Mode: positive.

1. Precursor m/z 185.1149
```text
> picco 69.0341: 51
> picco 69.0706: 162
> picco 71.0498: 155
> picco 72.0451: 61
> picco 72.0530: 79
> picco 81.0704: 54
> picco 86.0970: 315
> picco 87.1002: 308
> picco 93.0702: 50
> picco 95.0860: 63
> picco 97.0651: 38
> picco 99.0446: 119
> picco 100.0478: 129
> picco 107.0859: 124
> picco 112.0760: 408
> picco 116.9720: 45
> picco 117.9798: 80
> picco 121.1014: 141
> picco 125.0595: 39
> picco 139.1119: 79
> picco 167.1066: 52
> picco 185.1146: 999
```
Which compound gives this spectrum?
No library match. No confident formula. By mass alone: 112.0760 C6H10NO+. Retention 221 s.

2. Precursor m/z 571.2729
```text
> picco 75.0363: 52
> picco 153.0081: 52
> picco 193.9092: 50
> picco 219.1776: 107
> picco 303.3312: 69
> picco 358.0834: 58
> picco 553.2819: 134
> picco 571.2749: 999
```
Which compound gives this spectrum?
Ion formula C23H48KO13+; adduct and structure open. This ion alone may not settle the call. Retention 203 s.

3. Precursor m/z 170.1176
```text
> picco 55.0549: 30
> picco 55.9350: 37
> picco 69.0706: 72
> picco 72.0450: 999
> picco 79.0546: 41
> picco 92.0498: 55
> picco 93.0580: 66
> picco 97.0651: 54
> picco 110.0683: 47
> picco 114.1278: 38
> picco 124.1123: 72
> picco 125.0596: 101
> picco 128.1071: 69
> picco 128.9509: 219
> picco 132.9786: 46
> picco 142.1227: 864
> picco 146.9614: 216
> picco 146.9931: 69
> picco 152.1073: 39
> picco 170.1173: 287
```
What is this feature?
Tentatively 7-(dimethylamino)-7-oxoheptanoic acid, CN(C)C(=O)CCCCCC(=O)O (C9H17NO3, [M+H-H2O]+). Estimated probability 0.64. Retention 202 s.
Possible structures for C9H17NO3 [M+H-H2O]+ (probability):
- 7-(dimethylamino)-7-oxoheptanoic acid, CN(C)C(=O)CCCCCC(=O)O, p=0.64
- other, p=0.36
Peak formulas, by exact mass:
- 170.1173 C9H16NO2+ precursor
- 142.1227 C8H16NO+
- 128.1071 C7H14NO+
- 125.0596 C7H9O2+
- 124.1123 C8H14N+
- 97.0651 C6H9O+
- 92.0498 C6H6N+
- 79.0546 C6H7+
- 72.0450 C3H6NO+
- 69.0706 C5H9+

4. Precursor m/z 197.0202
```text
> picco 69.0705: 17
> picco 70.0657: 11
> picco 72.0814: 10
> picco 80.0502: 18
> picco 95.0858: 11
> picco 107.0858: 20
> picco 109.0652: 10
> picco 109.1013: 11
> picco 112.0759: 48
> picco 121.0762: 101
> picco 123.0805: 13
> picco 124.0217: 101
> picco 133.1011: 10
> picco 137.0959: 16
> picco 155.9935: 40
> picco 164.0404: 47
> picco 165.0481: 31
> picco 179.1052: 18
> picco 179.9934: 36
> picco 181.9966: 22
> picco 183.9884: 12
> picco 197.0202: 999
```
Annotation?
Best ion formula, uncertain: C8H9N2S2+. Estimated probability 0.81. Retention 213 s.
Peak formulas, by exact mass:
- 197.0202 C8H9N2S2+ precursor
- 181.9966 C7H6N2S2+•
- 179.9934 C8H6NS2+
- 165.0481 C8H9N2S+
- 164.0404 C8H8N2S+•
- 155.9935 C6H6NS2+
- 124.0217 C6H6NS+
- 121.0762 C7H9N2+
- 80.0502 C5H6N+

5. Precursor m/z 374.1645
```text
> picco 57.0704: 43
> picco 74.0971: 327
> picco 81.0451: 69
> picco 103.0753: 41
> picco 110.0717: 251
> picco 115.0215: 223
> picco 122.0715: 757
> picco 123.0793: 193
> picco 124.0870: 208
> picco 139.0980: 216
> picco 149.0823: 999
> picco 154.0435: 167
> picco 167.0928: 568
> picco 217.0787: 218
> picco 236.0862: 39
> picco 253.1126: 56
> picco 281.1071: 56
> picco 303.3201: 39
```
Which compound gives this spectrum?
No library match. Tentative formulas, best first: C18H24N5O2S+ (score 0.41, explains 90%). By mass alone: 167.0928 C7H11N4O+, 149.0823 C7H9N4+, 139.0980 C6H11N4+, 124.0870 C6H10N3+, 122.0715 C6H8N3+, 110.0717 C5H8N3+, 81.0451 C4H5N2+, 74.0971 C4H12N+. Commonly read as 110.0717 (histidine immonium), though other structures fit. Retention 198 s.

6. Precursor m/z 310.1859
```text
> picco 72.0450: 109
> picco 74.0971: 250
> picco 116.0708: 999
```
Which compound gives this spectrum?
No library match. Tentative formulas, best first: C13H28NO7+ (score 0.90, explains 81%). By mass alone: 116.0708 C5H10NO2+, 74.0971 C4H12N+, 72.0450 C3H6NO+. Retention 205 s.

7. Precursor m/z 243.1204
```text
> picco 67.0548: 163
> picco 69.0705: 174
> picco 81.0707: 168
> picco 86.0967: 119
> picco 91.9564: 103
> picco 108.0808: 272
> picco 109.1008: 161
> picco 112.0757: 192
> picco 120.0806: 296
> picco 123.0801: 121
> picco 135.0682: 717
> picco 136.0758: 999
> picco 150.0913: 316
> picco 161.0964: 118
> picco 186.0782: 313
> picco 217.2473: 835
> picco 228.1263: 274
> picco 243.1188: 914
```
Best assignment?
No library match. No confident formula. By mass alone: 150.0913 C9H12NO+, 136.0758 C8H10NO+, 112.0757 C6H10NO+, 108.0808 C7H10N+, 86.0967 C5H12N+, 69.0705 C5H9+, 67.0548 C5H7+. Commonly read as 136.0758 (tyrosine immonium), though other structures fit. Retention 212 s.

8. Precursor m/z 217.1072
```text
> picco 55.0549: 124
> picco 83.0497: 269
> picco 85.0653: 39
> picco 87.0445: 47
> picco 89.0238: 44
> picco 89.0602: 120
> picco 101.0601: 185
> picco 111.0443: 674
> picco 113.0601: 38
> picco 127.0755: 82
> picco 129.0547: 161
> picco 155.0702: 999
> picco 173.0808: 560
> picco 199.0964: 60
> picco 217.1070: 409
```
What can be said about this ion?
Tentatively Lactone G (AA-DEG), O=C1CCCCC(=O)OCCOCCO1 (C10H16O5, [M+H]+). Estimated probability 0.62. Retention 226 s.
Possible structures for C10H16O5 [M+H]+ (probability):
- Lactone G (AA-DEG), O=C1CCCCC(=O)OCCOCCO1, p=0.62
- other, p=0.38
Peak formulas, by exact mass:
- 217.1070 C10H17O5+ precursor
- 199.0964 C10H15O4+
- 173.0808 C8H13O4+
- 155.0702 C8H11O3+
- 129.0547 C6H9O3+
- 127.0755 C7H11O2+
- 111.0443 C6H7O2+
- 101.0601 C5H9O2+
- 89.0602 C4H9O2+
- 89.0238 C3H5O3+
- 87.0445 C4H7O2+
- 83.0497 C5H7O+
- 55.0549 C4H7+

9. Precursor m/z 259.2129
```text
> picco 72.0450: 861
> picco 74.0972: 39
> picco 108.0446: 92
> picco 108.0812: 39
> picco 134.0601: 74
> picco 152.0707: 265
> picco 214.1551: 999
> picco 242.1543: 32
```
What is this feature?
Likely formula C12H26N4O2 ([M+H]+, ion C12H27N4O2+). Estimated probability 0.74. Retention 220 s.
Possible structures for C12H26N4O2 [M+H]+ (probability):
- CN(C)C(=O)NCCCCCCNC(=O)N(C)C, p=0.38
- other, p=0.62
Peak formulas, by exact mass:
- 214.1551 C10H20N3O2+
- 134.0601 C8H8NO+
- 108.0446 C6H6NO+
- 72.0450 C3H6NO+

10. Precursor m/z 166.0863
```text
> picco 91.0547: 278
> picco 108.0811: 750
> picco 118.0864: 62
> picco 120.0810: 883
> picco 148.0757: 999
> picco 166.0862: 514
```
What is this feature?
[M+H]+ of C9H11NO2, probably 2-hydroxy-N-methyl-N-phenylacetamide, CN(C(=O)CO)c1ccccc1. Class: Benzene and substituted derivatives. Estimated probability 0.80. Retention 203 s.
Possible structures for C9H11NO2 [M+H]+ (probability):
- 2-hydroxy-N-methyl-N-phenylacetamide, CN(C(=O)CO)c1ccccc1, p=0.80
- other, p=0.20
Peak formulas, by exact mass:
- 166.0862 C9H12NO2+ precursor
- 148.0757 C9H10NO+
- 120.0810 C8H10N+
- 108.0811 C7H10N+ from *N(C)c1ccccc1
- 91.0547 C7H7+

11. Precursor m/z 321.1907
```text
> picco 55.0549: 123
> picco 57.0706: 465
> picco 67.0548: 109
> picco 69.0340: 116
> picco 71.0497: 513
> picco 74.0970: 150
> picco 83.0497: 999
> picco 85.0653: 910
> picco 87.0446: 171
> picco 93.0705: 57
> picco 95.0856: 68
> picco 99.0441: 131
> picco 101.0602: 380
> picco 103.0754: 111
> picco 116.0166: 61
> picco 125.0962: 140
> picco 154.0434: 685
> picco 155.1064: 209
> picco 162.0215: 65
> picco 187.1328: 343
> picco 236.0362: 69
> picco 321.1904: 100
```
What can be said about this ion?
Likely formula C15H28O7 ([M+H]+, ion C15H29O7+). Estimated probability 0.83. Retention 231 s.
Peak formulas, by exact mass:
- 321.1904 C15H29O7+ precursor
- 187.1328 C10H19O3+
- 155.1064 C9H15O2+
- 125.0962 C8H13O+
- 103.0754 C5H11O2+
- 101.0602 C5H9O2+
- 99.0441 C5H7O2+
- 95.0856 C7H11+
- 93.0705 C7H9+
- 87.0446 C4H7O2+
- 85.0653 C5H9O+
- 83.0497 C5H7O+
- 71.0497 C4H7O+
- 69.0340 C4H5O+
- 67.0548 C5H7+
- 57.0706 C4H9+
- 55.0549 C4H7+

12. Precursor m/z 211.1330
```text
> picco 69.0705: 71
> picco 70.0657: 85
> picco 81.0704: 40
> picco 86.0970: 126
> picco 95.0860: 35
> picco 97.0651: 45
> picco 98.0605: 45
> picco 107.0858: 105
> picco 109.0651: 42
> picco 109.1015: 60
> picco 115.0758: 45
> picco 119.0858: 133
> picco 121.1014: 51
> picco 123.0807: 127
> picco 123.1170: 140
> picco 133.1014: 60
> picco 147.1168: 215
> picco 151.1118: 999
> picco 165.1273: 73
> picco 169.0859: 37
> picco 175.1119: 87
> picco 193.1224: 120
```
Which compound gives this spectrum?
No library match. No confident formula. Losses from the precursor: H2O to 193.1224, C2H4O2 to 151.1118, CH2O2 + H2O to 147.1168. By mass alone: 151.1118 C10H15O+, 147.1168 C11H15+, 133.1014 C10H13+, 123.1170 C9H15+, 123.0807 C8H11O+, 121.1014 C9H13+, 119.0858 C9H11+, 109.1015 C8H13+, 107.0858 C8H11+, 86.0970 C5H12N+, 69.0705 C5H9+. Retention 228 s.

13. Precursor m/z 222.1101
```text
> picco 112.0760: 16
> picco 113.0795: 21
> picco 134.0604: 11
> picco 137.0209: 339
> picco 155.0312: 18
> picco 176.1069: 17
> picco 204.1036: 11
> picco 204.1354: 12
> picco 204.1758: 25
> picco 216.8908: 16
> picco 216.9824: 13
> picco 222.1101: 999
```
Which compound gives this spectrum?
Best ion formula, uncertain: C10H17NNaO3+. Estimated probability 0.55. Retention 214 s.
Peak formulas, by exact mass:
- 222.1101 C10H17NNaO3+ precursor
- 137.0209 C5H6NaO3+
- 112.0760 C6H10NO+

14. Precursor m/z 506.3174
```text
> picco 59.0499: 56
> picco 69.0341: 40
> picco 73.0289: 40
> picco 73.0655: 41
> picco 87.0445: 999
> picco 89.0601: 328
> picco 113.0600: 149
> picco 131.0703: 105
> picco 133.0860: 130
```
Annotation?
Best ion formula, uncertain: C21H48NO12+. Class: Organooxygen compounds. Estimated probability 0.69. Retention 207 s.
Possible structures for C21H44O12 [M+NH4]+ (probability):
- OCCOCCOCC(COCCOCCO)(COCCOCCO)COCCOCCO, p=0.10
- COC(O)COCCOCCOCCOCCOCCOCCOCCOCCOCCO, p=0.05
- other, p=0.85
Peak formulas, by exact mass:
- 133.0860 C6H13O3+
- 131.0703 C6H11O3+
- 113.0600 C6H9O2+
- 89.0601 C4H9O2+
- 87.0445 C4H7O2+
- 73.0655 C4H9O+
- 59.0499 C3H7O+

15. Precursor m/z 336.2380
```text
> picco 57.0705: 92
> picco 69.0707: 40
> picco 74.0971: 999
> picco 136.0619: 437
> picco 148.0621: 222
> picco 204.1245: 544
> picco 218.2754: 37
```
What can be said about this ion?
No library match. No confident formula. By mass alone: 148.0621 C6H6N5+, 136.0619 C5H6N5+, 74.0971 C4H12N+. Commonly read as 136.0619 (protonated adenine), though other structures fit. Retention 225 s.

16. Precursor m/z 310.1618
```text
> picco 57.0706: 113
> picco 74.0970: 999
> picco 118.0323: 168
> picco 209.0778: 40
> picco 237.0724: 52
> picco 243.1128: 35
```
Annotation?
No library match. Tentative formulas, best first: C20H24NS+ (score 0.11, explains 34%). By mass alone: 74.0970 C4H12N+. Retention 195 s.

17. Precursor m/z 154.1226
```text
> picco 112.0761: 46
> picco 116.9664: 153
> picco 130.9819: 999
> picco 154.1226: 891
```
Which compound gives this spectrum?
Ion formula C9H16NO+; adduct and structure open. This ion alone may not settle the call. Retention 215 s.

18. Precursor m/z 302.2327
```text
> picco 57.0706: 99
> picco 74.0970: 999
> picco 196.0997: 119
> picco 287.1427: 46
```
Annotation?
Best ion formula, uncertain: C16H32NO4+. Estimated probability 0.80. Retention 227 s.
Peak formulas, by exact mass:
- 74.0970 C4H12N+
- 57.0706 C4H9+

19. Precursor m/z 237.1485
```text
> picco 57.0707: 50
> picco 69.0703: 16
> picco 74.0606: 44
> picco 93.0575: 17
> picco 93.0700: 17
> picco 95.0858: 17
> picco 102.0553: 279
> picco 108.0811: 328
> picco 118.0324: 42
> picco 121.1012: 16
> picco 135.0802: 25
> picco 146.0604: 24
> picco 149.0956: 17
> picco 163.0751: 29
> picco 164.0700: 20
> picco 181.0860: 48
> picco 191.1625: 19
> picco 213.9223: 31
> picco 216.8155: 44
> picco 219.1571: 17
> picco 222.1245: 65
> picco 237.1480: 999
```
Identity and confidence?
Best ion formula, uncertain: C14H21O3+. Retention 211 s.

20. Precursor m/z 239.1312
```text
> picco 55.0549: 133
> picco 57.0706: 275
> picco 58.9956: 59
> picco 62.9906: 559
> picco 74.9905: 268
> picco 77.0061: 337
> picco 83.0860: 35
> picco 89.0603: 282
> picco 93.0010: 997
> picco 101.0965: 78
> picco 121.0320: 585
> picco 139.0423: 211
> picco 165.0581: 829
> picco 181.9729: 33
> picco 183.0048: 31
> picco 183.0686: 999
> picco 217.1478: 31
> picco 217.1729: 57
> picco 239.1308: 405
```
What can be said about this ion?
Likely formula C10H22O4S ([M+H]+, ion C10H23O4S+). Estimated probability 0.84. Retention 217 s.
Peak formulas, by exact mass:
- 239.1308 C10H23O4S+ precursor
- 183.0686 C6H15O4S+
- 165.0581 C6H13O3S+
- 139.0423 C4H11O3S+
- 121.0320 C4H9O2S+
- 101.0965 C6H13O+
- 93.0010 C2H5O2S+
- 89.0603 C4H9O2+
- 77.0061 C2H5OS+
- 74.9905 C2H3OS+
- 62.9906 CH3OS+
- 58.9956 C2H3S+
- 57.0706 C4H9+
- 55.0549 C4H7+

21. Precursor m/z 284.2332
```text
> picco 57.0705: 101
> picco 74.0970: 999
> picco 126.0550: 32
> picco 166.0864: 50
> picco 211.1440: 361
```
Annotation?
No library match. No confident formula. By mass alone: 74.0970 C4H12N+, 57.0705 C4H9+. Retention 215 s.

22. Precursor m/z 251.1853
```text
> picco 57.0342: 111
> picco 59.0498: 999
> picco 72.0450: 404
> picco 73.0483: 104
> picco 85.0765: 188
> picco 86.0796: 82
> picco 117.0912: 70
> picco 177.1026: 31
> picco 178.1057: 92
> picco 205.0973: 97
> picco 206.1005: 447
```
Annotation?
[M+H]+ of C12H26O5, probably Tetrapropylene glycol, CC(O)COC(C)COC(C)COC(C)CO. Retention 232 s.

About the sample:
Instrument: Q Exactive HF
Preparation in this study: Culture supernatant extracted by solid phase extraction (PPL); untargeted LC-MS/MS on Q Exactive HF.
Extract: solid phase extraction (PPL)
Material: culture supernatant
Study: Iron Oxidizing Bacteria Exo-Metabolomics
Tags: Non-targeted Metabolomics, Iron Oxidizing Bacteria, Exo-Metabolome
